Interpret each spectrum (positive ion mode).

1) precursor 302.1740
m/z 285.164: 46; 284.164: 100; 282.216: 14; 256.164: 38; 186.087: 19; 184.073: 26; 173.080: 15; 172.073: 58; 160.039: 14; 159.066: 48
Ion C18H24NO3+, likely [M+H]+ of C18H23NO3; structure open. Much of the strong signal is not assigned to this ion. RT = 269 s

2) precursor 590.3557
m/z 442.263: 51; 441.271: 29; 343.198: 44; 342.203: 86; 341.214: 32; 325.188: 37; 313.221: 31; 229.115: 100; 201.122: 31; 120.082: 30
By mass alone: 120.082 C8H10N+. Possible markers: 120.082 (phenylalanine immonium). No confident formula. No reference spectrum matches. RT = 278 s

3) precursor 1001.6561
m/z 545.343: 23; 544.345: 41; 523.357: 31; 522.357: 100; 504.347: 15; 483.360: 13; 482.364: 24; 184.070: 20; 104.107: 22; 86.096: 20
By mass alone: 104.107 C5H14NO+, 86.096 C5H12N+. Possible markers: 104.107 (choline). No confident formula. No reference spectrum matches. RT = 414 s

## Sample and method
Species: Homo sapiens
Instrument: maXis
Run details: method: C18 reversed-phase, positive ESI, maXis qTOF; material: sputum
Dataset: Cross Sectional CF Sputum Samples
Accession: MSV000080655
